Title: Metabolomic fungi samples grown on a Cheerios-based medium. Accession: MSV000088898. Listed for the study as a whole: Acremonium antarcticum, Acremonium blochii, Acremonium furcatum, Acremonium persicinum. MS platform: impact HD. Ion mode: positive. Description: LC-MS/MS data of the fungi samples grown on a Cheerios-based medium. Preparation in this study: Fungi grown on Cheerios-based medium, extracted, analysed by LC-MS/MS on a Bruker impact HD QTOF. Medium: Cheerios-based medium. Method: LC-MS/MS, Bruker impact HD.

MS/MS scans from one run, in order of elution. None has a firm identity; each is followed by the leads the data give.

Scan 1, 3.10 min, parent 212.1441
117.0594  3 | 128.0627  6
129.0718  5 | 130.0655  15 C9H8N+
143.0715  6 | 143.0891  4
144.0799  9 | 149.0910  3
153.0551  6 | 154.0633  5
155.0709  8 | 156.0800  14
157.0842  9 | 158.1006  6
165.0696  4 | 167.0751  21
168.0801  29 | 169.0889  13 C12H11N+•
170.0992  9 | 180.0810  5
181.0880  10 | 182.0972  100 C13H12N+
183.1033  18 | 184.1135  5 C13H14N+
195.1054  11 | 196.1114  13
197.1196  18 C14H15N+• | 207.0715  4
210.1197  4 | 212.1478  10
-> Ion formula probably C15H18N+. The call may need more than this one scan. Estimated probability 0.84.

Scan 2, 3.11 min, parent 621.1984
120.0449  13 C7H6NO+ | 132.0447  4 C8H6NO+
146.0242  67 | 147.0277  6
177.0667  100 C9H9N2O2+ | 178.0698  12
198.0920  4 C13H12NO+ | 224.0714  7 C14H10NO2+
226.0873  7 C14H12NO2+ | 252.0666  19 C15H10NO3+
254.0812  4 | 255.1136  4 C15H15N2O2+
265.0983  4 C16H13N2O2+ | 267.1141  5 C16H15N2O2+
280.0617  11 C16H10NO4+ | 283.1090  12 C16H15N2O3+
311.1040  84 C17H15N2O4+ | 312.1071  17
-> Ion formula probably C34H29N4O8+. Estimated probability 0.75.

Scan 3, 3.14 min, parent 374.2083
84.0454  7 C4H6NO+ | 86.0982  5
91.0539  7 C7H7+ | 92.0523  5
109.0649  5 C7H9O+ | 120.0451  75 C7H6NO+
121.0481  11 | 123.0812  6 C8H11O+
130.0503  36 C5H8NO3+ | 132.1031  8 C6H14NO2+
141.0700  9 C11H9+ | 146.0234  6
146.0602  29 C9H8NO+ | 147.0769  10 C5H11N2O3+
155.0861  8 C12H11+ | 157.1022  21 C12H13+
158.0613  100 C10H8NO+ | 159.0659  31
159.1190  7 | 160.0749  8
172.0779  16 | 183.1178  23 C14H15+
198.1281  17 C14H16N+ | 200.0830  5 C11H10N3O+
201.1296  41 | 202.1316  9
210.1271  5 | 211.1344  4 C12H19O3+
214.1213  9 | 216.1394  90 C14H18NO+
217.1451  10 | 226.1251  13
228.0800  16 | 228.1392  66 C15H18NO+
229.1438  10 | 342.1196  5
-> [M+H]+ of C20H27N3O4; best candidate, uncertain: Solitumine A, C=CC(C)(C)C1Nc2ccccc2C(=O)C1CNC(=O)CCC(N)C(=O)O. Class: Carboxylic acids and derivatives. Estimated probability 0.65.
Possible structures for C20H27N3O4 [M+H]+ (probability): Solitumine A, C=CC(C)(C)C1Nc2ccccc2C(=O)C1CNC(=O)CCC(N)C(=O)O: 0.65 | Solitumidine C, C=CC(C)(C)C1(CCNC(=O)CCC(N)C(=O)O)C(=O)Nc2ccccc21: 0.03 | none of these: 0.32

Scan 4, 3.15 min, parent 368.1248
90.0345  4 C6H4N+ | 120.0451  5 C7H6NO+
132.0454  27 C8H6NO+ | 134.0581  5
146.0243  100 | 147.0274  12
159.0560  5 C9H7N2O+ | 162.0555  8 C9H8NO2+
163.0636  3 | 177.0667  25 C9H9N2O2+
198.0910  7 C13H12NO+ | 209.0802  4
224.0717  10 C14H10NO2+ | 226.0907  6
226.1234  4 | 236.0703  6
252.0655  15 C15H10NO3+ | 254.0827  5 C15H12NO3+
-> C19H18N3O5+; most likely C19H17N3O5 as [M+H]+. No structure assigned. Estimated probability 0.82.

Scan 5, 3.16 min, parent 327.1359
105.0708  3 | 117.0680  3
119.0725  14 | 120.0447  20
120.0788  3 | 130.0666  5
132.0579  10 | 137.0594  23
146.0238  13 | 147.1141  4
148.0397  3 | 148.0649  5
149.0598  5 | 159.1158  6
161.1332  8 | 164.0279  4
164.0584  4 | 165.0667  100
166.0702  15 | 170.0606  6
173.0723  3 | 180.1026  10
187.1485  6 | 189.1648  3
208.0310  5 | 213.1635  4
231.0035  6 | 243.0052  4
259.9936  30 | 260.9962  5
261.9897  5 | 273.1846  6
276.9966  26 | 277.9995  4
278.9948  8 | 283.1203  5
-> Ion formula probably C18H24KO3+. Another ion of the same compound would help confirm this. Much of the strong signal is not assigned to this ion.

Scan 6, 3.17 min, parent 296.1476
107.0497  8 C7H7O+ | 119.0518  4
120.0445  49 C7H6NO+ | 123.0812  6 C8H11O+
135.0693  4 | 137.0594  4
148.0394  21 C8H6NO2+ | 149.0424  4
150.0921  61 C9H12NO+ | 151.0981  5
161.0480  4 | 161.0705  3
173.0721  6 | 182.0797  100 C7H13NNaO3+
183.0832  7 | 189.0658  5
202.1096  4 | 234.0658  4
248.0744  4 | 283.1188  6
296.1471  62 precursor
-> Ion formula probably C13H23NNaO5+. Estimated probability 0.73.

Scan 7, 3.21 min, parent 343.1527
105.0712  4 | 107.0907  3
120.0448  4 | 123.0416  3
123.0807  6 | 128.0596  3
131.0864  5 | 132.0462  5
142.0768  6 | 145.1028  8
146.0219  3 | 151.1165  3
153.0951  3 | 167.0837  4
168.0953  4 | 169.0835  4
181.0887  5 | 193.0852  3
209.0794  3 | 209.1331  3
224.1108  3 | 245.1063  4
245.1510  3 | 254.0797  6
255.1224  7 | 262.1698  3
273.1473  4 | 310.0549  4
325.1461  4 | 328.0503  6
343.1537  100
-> Ion formula probably C18H24NaO5+.

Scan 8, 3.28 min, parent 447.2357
327.1567  15 C18H24NaO4+ | 328.1595  4
345.1683  89 C18H26NaO5+ | 346.1710  17
347.1753  3 | 447.2363  100 precursor
-> C23H36NaO7+; most likely C23H36O7 as [M+Na]+. No structure assigned. This scan alone may not settle the call. Estimated probability 0.80.
Possible structures for C23H36O7 [M+Na]+ (probability): pravastatin, CCC(C)C(=O)OC1CC(O)C=C2C=CC(C)C(CCC(O)CC(O)CC(=O)O)C21: 0.24 | CCC(C)C(=O)OC1CC=CC2=CC(O)C(C)C(CCC(O)CC(O)CC(=O)O)C21: 0.05 | none of these: 0.71

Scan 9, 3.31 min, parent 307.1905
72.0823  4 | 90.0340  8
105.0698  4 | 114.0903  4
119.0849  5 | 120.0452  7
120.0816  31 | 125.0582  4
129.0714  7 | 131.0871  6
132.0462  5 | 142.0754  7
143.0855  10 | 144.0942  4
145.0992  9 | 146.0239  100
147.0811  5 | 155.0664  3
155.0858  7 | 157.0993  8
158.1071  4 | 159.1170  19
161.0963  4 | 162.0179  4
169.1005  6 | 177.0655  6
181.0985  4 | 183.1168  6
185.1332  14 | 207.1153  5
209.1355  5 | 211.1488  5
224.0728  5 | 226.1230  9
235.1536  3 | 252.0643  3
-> Low-mass fragments fit 159.1170 C12H15+, 143.0855 C11H11+, 120.0816 C8H10N+, 90.0340 C6H4N+. Often a marker: 120.0816 (phenylalanine immonium); isomers are possible. No formula scored well. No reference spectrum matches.

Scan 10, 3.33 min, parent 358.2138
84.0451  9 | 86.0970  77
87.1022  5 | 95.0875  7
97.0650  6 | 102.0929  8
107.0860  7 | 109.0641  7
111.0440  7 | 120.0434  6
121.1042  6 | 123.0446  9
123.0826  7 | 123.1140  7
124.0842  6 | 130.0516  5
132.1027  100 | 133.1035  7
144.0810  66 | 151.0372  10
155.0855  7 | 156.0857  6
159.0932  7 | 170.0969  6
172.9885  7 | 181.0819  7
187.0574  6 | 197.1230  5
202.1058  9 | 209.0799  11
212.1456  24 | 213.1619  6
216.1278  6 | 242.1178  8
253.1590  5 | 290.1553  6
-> Tentative formulas, best first: C20H28N3O3+ (61% of fragment height). Top candidate: [M+H]+ of C20H27N3O3. If C20H28N3O3+: assigned ions: 253.1590 C18H21O+, 242.1178 C15H16NO2+, 170.0969 C12H12N+, 159.0932 C10H11N2+, 155.0855 C12H11+, 144.0810 C10H10N+, 132.1027 C6H14NO2+, 111.0440 C6H7O2+, 107.0860 C8H11+, 97.0650 C6H9O+, 86.0970 C5H12N+, 84.0451 C4H6NO+. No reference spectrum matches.

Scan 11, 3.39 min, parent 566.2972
72.0816  4 C4H10N+ | 130.0655  15 C9H8N+
132.0812  6 C9H10N+ | 136.0762  4 C8H10NO+
144.0808  4 | 159.0921  34 C10H11N2+
160.0980  3 | 170.0601  11 C11H8NO+
171.1498  10 C9H19N2O+ | 182.0812  12 C9H12NO3+
184.1130  8 C13H14N+ | 186.1281  17 C13H16N+
187.0876  19 C11H11N2O+ | 187.1294  3
199.1449  9 C10H19N2O2+ | 213.1389  15 C14H17N2+
241.1344  34 C15H17N2O+ | 242.1380  5
258.1609  100 C15H20N3O+ | 259.1638  17
269.1298  6 C16H17N2O2+ | 281.1501  16 C14H21N2O4+
286.1559  42 C16H20N3O2+ | 287.1575  7
385.2241  6 C21H29N4O3+
-> Tentatively Psegynamide C, CC(C)C(NC(=O)C(N)Cc1c[nH]c2ccccc12)C(=O)NC(C(=O)NC(Cc1ccc(O)cc1)C(=O)O)C(C)C or a related isomer (C30H39N5O6, [M+H]+). Class: Polypeptides. Estimated probability 0.63.
Possible structures for C30H39N5O6 [M+H]+ (probability): Psegynamide C, CC(C)C(NC(=O)C(N)Cc1c[nH]c2ccccc12)C(=O)NC(C(=O)NC(Cc1ccc(O)cc1)C(=O)O)C(C)C: 0.63 | none of these: 0.37

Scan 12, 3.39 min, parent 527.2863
72.0811  13 C4H10N+ | 120.0808  100 C8H10N+
121.0821  6 | 136.0763  7 C8H10NO+
165.0539  5 | 171.1498  12 C9H19N2O+
181.0837  3 | 182.0820  20 C9H12NO3+
193.1228  3 | 199.1460  10
209.0804  3 | 219.1503  89 C13H19N2O+
220.1545  12 | 225.1102  4
235.1375  11 | 236.1418  5
247.1455  41 C14H19N2O2+ | 248.1476  8
251.1280  4 | 267.1219  5
269.1292  3 | 281.1494  27 C14H21N2O4+
282.1512  3 | 293.1363  4
295.1180  37 C15H19O6+ | 296.1107  5
323.1437  4 | 341.1599  3
346.2083  4
-> Tentatively Bilaid B, CC(C)C(NC(=O)C(N)Cc1ccccc1)C(=O)NC(C(=O)NC(Cc1ccc(O)cc1)C(=O)O)C(C)C or a related isomer (C28H38N4O6, [M+H]+). Class: Carboxylic acids and derivatives. Estimated probability 0.61.
Possible structures for C28H38N4O6 [M+H]+ (probability): Bilaid B, CC(C)C(NC(=O)C(N)Cc1ccccc1)C(=O)NC(C(=O)NC(Cc1ccc(O)cc1)C(=O)O)C(C)C: 0.61 | none of these: 0.39

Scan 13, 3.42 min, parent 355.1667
86.0985  4 | 91.0552  4
98.0602  9 C5H8NO+ | 136.0616  4 C4H10NO4+
137.0475  5 | 157.1015  5 C12H13+
158.0608  30 C10H8NO+ | 159.0665  12
159.1145  5 | 172.0767  6 C11H10NO+
179.1176  6 C10H15N2O+ | 183.1187  5
184.0745  6 | 196.0775  12
197.0821  4 | 198.0900  6
199.0990  7 | 201.1267  8
210.0947  5 | 210.1285  9 C15H16N+
211.0990  6 | 214.1234  100 C14H16NO+
215.1280  18 | 226.1228  37 C15H16NO+
227.1245  6 | 228.1384  15 C15H18NO+
238.0855  3 | 241.0979  4 C14H13N2O2+
-> C20H23N2O4+; most likely C20H22N2O4 as [M+H]+. No structure assigned. Estimated probability 0.83.
Possible structures for C20H22N2O4 [M+H]+ (probability): Asperorydine H, CNc1cccc2c1C(=O)C1C3C(O)=C(C(C)=O)C(=O)N3C(C)(C)C1C2: 0.28 | CC(=O)C1=C(O)C(Cc2c[nH]c3c(O)ccc(CC=C(C)C)c23)NC1=O (in silico): 0.03 | CC(=O)C1=C(O)C(Cc2c[nH]c3ccc(O)c(CC=C(C)C)c23)NC1=O (in silico): 0.03 | none of these: 0.66

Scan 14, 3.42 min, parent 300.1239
79.0564  9 | 81.0344  11 C5H5O+
105.0324  9 | 105.0723  9
109.0647  12 C7H9O+ | 111.0462  7
113.0579  6 | 119.0487  11 C8H7O+
121.0287  100 C7H5O2+ | 122.0327  8
123.0811  13 C8H11O+ | 134.0972  63 C9H12N+
135.1013  14 | 143.0877  6
145.1030  11 | 147.0478  29
158.0630  11 | 159.0822  9
160.0582  9 | 161.0400  8
173.0616  8 | 173.0986  8
175.1127  7 C12H15O+ | 180.1021  30 C10H14NO2+
181.1008  8 | 185.0700  9
194.0958  6 | 198.1109  6
212.0834  24 C14H12O2+• | 213.0865  7
215.1443  7 | 225.1259  10
227.0960  6 | 254.0874  11
255.0954  9 | 280.1115  8
-> C17H18NO4+; most likely C17H17NO4 as [M+H]+. No structure assigned. Estimated probability 0.78.

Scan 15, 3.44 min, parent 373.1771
98.0610  12 C5H8NO+ | 120.0447  16 C7H6NO+
130.0657  4 | 132.1031  4 C6H14NO2+
146.0608  6 C9H8NO+ | 158.0608  100 C10H8NO+
158.0963  4 | 159.0659  19
160.0760  3 | 170.0607  4
172.0764  16 C11H10NO+ | 186.0920  4 C12H12NO+
196.0754  5 C13H10NO+ | 198.1279  7 C14H16N+
199.0983  6 | 210.0874  4
210.1261  13 C12H18O3+• | 211.0984  6
211.1292  4 | 214.1234  84 C14H16NO+
215.1272  15 | 216.1392  17 C14H18NO+
224.0954  4 | 226.1230  39 C15H16NO+
227.1261  5 | 228.1389  48 C15H18NO+
229.1411  7
-> Ion formula probably C20H25N2O5+. Estimated probability 0.57.

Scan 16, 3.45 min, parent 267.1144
90.0365  4 | 91.0547  19 C7H7+ benzyl/tropylium
92.0511  10 | 95.0517  4
103.0526  10 | 119.0625  4
120.0451  100 C7H6NO+ | 120.0814  24 C8H10N+ phenylalanine immonium
121.0498  10 | 121.0840  6
128.0498  6 C9H6N+ | 131.0488  8 C9H7O+
132.0457  6 C8H6NO+ | 133.0527  6
137.0977  3 | 145.1014  5
146.0246  83 | 146.0594  11
147.0270  8 | 147.0543  5
148.0405  44 C8H6NO2+ | 149.0496  4
155.0857  6 C12H11+ | 163.0524  6
167.0855  4 C13H11+ | 176.0583  29 C9H8N2O2+•
184.0639  5 | 193.0906  3
196.1124  5 C14H14N+ | 204.0845  4
209.1332  6 | 222.0933  11
232.0767  9 C16H10NO+ | 249.1003  14
250.0843  4 | 267.1140  29 precursor
-> [M+H]+ of C16H14N2O2, probably O=C1NC(Cc2ccccc2)C(=O)Nc2ccccc21. Estimated probability 0.74.
Possible structures for C16H14N2O2 [M+H]+ (probability): O=C1NC(Cc2ccccc2)C(=O)Nc2ccccc21: 0.74 | none of these: 0.26
